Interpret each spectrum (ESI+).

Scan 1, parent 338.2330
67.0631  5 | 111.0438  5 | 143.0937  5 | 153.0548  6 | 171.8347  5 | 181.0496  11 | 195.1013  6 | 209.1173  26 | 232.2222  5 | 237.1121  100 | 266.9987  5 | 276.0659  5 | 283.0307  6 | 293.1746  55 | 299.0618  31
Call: Main product ions: 293.1746 C17H25O4+, 237.1121 C13H17O4+, 209.1173 C12H17O3+, 195.1013 C11H15O3+, 181.0496 C9H9O4+, 153.0548 C8H9O3+. Best ion formula, uncertain: C19H32NO4+. Estimated probability 0.80. Elutes at 14.5 min.

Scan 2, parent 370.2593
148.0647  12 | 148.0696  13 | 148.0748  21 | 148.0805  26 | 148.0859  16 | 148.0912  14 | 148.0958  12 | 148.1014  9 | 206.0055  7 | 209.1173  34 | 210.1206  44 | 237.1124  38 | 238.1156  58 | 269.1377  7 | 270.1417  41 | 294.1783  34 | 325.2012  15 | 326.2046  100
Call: Best ion formula, uncertain: C20H36NO5+. The call may need more than this one scan. Some main peaks are unassigned, so the spectrum may be mixed. Elutes at 14.5 min.

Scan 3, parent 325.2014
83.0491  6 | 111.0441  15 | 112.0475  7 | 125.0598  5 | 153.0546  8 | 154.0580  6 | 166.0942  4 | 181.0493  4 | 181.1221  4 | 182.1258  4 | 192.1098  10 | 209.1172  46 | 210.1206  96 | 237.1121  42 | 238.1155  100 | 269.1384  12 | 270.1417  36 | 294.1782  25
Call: Best ion formula, uncertain: C18H29O5+. This scan alone may not settle the call. Some main peaks are unassigned, so the spectrum may be mixed. Elutes at 14.5 min.

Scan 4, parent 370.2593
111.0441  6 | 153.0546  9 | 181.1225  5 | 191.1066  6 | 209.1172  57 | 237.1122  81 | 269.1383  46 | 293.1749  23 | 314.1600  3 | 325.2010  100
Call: Assigned ions: 325.2010 C18H29O5+, 269.1383 C14H21O5+, 209.1172 C12H17O3+. Best ion formula, uncertain: C20H36NO5+. Estimated probability 0.58. Elutes at 14.6 min.

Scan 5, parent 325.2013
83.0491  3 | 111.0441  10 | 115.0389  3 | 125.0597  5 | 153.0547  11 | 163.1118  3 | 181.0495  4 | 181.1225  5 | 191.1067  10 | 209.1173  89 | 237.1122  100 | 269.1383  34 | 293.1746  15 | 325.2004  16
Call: Fragments: 293.1746 C17H25O4+, 269.1383 C14H21O5+, 237.1122 C13H17O4+, 209.1173 C12H17O3+, 153.0547 C8H9O3+, 111.0441 C6H7O2+. C18H29O5+; most likely C18H28O5 as [M+H]+. No structure assigned. Estimated probability 0.83. Elutes at 14.6 min.

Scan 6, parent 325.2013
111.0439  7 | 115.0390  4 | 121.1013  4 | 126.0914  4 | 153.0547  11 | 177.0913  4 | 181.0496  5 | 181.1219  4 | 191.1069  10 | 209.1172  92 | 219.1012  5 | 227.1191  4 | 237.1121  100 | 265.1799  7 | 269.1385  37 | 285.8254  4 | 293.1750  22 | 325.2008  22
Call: Fragments: 293.1750 C17H25O4+, 269.1385 C14H21O5+, 237.1121 C13H17O4+, 209.1172 C12H17O3+, 191.1069 C12H15O2+, 153.0547 C8H9O3+. C18H29O5+; most likely C18H28O5 as [M+H]+. No structure assigned. Estimated probability 0.82. Elutes at 14.6 min.

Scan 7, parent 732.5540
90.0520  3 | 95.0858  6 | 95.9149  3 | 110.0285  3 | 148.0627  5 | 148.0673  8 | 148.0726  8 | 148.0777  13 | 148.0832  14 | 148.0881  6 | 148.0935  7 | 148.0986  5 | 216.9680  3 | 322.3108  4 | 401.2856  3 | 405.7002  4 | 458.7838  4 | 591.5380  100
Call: Composition C40H79NO8P+; not identified further. This scan alone may not settle the call. Elutes at 14.6 min.

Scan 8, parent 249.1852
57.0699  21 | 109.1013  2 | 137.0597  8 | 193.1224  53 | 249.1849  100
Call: Main product ions: 193.1224 C12H17O2+, 137.0597 C8H9O2+, 57.0699 C4H9+. [M+H]+ of C16H24O2, probably 3',5'-Bis(tert-butyl)-4'-hydroxyacetophenone, CC(=O)c1cc(C(C)(C)C)c(O)c(C(C)(C)C)c1. Estimated probability 0.76. Elutes at 14.9 min.
Structure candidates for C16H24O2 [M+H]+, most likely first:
- 3',5'-Bis(tert-butyl)-4'-hydroxyacetophenone, CC(=O)c1cc(C(C)(C)C)c(O)c(C(C)(C)C)c1: 0.76
- 1-(3,5-ditert-butyl-2-hydroxyphenyl)ethanone, CC(=O)c1cc(C(C)(C)C)cc(C(C)(C)C)c1O: 0.03
- 7-tert-butyl-2,2,8-trimethyl-3,4-dihydrochromen-6-ol, Cc1c2c(cc(O)c1C(C)(C)C)CCC(C)(C)O2: 0.03
- other: 0.18

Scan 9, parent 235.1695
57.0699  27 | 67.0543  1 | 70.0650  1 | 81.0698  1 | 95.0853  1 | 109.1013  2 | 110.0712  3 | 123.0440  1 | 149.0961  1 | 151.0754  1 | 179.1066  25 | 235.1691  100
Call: Fragments: 179.1066 C11H15O2+, 123.0440 C7H7O2+, 109.1013 C8H13+, 95.0853 C7H11+, 57.0699 C4H9+. [M+H]+ of C15H22O2, probably 3,5-Ditert-butyl-4-hydroxybenzaldehyde, CC(C)(C)c1cc(C=O)cc(C(C)(C)C)c1O. Estimated probability 0.86. Elutes at 14.9 min.
Structure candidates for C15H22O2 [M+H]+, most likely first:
- 3,5-Ditert-butyl-4-hydroxybenzaldehyde, CC(C)(C)c1cc(C=O)cc(C(C)(C)C)c1O: 0.86
- 3,5-Di-tert-butylsalicylaldehyde, CC(C)(C)c1cc(C=O)c(O)c(C(C)(C)C)c1: 0.06
- other: 0.08

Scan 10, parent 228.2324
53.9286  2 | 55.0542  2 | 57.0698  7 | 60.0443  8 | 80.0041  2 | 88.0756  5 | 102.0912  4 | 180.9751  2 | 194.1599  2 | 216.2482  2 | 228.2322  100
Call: Fragment formulas: 88.0756 C4H10NO+, 60.0443 C2H6NO+, 57.0698 C4H9+. [M+H]+ of C14H29NO; a weak lead is Tetradecanamide, CCCCCCCCCCCCCC(N)=O or something close to it. Estimated probability 0.53. Elutes at 15.1 min.
Structure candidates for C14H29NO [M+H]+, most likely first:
- Tetradecanamide, CCCCCCCCCCCCCC(N)=O: 0.53
- N-dodecylacetamide, CCCCCCCCCCCCNC(C)=O: 0.04
- other: 0.43

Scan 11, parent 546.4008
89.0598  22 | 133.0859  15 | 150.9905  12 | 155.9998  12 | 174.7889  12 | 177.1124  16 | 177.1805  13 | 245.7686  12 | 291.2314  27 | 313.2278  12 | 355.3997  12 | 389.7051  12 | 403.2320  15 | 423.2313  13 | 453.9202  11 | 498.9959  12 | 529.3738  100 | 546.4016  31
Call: C29H56NO8+; most likely C29H52O8 as [M+NH4]+. No structure assigned. This scan alone may not settle the call. Estimated probability 0.91. Elutes at 15.2 min.
Structure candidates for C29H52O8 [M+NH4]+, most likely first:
- CCCCCCCCCc1ccc(OCCOCCOCCOCCOCCOCCOCCO)cc1: 0.30
- CCCCCCC(C)(C)c1ccc(OCCOCCOCCOCCOCCOCCOCCO)cc1: 0.24
- CC(C)CCCCCCc1ccc(OCCOCCOCCOCCOCCOCCOCCO)cc1: 0.04
- other: 0.42

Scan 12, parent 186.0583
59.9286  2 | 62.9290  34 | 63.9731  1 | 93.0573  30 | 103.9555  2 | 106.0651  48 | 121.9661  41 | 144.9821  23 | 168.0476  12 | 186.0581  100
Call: Likely metal adduct ion. Estimated probability 0.51. Elutes at 15.3 min.

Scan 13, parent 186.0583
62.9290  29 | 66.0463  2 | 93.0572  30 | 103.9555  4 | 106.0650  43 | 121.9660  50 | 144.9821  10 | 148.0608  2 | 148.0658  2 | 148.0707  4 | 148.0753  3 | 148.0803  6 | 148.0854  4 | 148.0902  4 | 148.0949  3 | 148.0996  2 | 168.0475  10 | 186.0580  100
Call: Likely metal adduct ion. Estimated probability 0.51. Elutes at 15.3 min.

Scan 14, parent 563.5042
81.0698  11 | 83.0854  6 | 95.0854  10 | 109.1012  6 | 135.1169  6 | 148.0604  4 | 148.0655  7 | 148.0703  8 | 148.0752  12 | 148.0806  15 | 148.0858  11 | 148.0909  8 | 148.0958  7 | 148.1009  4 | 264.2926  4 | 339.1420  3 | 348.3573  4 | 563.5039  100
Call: Best ion formula, uncertain: C36H67O4+. This scan alone may not settle the call. Elutes at 15.3 min.

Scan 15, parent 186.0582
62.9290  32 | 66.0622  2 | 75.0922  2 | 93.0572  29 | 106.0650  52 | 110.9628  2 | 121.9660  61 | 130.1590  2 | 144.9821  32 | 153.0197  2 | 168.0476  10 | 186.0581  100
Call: Likely metal adduct ion. Estimated probability 0.51. Elutes at 15.5 min.

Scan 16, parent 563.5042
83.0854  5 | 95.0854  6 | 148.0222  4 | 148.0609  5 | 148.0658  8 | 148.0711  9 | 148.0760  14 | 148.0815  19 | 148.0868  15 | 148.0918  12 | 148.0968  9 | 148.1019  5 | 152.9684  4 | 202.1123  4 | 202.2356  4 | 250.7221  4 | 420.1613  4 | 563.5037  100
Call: Fragments with one fitting formula: 95.0854 C7H11+, 83.0854 C6H11+. Elutes at 15.5 min.

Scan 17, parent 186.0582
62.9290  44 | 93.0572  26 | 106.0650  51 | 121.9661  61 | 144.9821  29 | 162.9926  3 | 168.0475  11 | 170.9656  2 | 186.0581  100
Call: Likely metal adduct ion. Estimated probability 0.51. Elutes at 15.5 min.

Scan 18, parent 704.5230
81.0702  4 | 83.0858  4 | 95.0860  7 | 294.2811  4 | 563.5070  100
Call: Fragments: 95.0860 C7H11+, 81.0702 C6H9+. Composition C38H75NO8P+; not identified further. Elutes at 15.6 min.

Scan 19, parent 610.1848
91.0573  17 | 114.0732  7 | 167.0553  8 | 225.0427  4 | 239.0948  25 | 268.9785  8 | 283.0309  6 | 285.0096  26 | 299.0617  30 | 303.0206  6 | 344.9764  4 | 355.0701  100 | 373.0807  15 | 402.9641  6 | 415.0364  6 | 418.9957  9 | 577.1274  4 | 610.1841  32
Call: Likely siloxane background ion. Estimated probability 0.95. Elutes at 15.6 min.

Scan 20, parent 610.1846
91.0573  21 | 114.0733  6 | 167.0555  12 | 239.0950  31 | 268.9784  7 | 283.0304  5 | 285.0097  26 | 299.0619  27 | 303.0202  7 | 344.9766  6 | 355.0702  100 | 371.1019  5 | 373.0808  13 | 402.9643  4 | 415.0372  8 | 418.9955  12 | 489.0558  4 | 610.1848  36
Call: Likely siloxane background ion. Estimated probability 0.95. Elutes at 15.6 min.

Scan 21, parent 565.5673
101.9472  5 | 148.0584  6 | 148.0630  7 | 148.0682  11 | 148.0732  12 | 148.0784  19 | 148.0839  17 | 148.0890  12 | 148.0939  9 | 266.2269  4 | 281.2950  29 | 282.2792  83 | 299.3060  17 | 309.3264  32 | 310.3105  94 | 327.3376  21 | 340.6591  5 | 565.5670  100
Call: Assigned ions: 310.3105 C20H40NO+, 309.3264 C20H41N2+, 282.2792 C18H36NO+. [M+H]+ of C36H72N2O2; probably N-[2-(hexadecanoylamino)ethyl]octadecanamide, CCCCCCCCCCCCCCCCCC(=O)NCCNC(=O)CCCCCCCCCCCCCCC or a near isomer. Estimated probability 0.71. Elutes at 15.7 min.
Structure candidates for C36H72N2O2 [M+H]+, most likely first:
- N-[2-(hexadecanoylamino)ethyl]octadecanamide, CCCCCCCCCCCCCCCCCC(=O)NCCNC(=O)CCCCCCCCCCCCCCC: 0.71
- other: 0.29

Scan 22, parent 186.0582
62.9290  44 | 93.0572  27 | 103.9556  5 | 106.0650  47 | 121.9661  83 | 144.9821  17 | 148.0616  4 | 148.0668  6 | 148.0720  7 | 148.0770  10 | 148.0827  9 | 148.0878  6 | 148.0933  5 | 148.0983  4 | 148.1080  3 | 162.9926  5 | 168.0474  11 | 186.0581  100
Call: Likely metal adduct ion. Estimated probability 0.51. Elutes at 15.7 min.

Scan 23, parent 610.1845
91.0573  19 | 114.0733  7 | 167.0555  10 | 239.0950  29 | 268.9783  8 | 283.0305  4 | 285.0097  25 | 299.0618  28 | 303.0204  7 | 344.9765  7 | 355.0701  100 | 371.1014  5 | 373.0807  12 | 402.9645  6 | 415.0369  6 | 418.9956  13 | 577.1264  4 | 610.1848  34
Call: Likely siloxane background ion. Estimated probability 0.95. Elutes at 15.7 min.

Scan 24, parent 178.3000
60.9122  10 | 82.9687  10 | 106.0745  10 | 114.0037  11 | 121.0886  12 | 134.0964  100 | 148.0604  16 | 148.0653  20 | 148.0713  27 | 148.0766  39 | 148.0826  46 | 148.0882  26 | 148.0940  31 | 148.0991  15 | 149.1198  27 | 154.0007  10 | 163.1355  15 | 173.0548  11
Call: Unassigned. Elutes at 15.7 min.

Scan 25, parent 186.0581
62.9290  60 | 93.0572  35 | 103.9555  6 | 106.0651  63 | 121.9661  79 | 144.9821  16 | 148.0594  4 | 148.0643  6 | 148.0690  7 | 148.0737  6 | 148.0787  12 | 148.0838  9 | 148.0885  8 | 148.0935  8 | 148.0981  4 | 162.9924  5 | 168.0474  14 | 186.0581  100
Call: Likely metal adduct ion. Estimated probability 0.51. Elutes at 15.7 min.

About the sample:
Source: Escherichia coli
Mass spectrometer: Orbitrap Fusion Lumos
Preparation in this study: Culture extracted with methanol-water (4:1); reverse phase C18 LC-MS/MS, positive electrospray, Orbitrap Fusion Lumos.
Sample metadata: strain: BL21(DE3); treatment: taurocholic acid and glycocholic acid; bile acid set: conjugated (TG); material: bacterial culture; extract: methanol-water (4:1); method: C18 reverse phase, positive ESI, Orbitrap Fusion Lumos; genotype: expressing Bifidobacterium bile salt hydrolase
Data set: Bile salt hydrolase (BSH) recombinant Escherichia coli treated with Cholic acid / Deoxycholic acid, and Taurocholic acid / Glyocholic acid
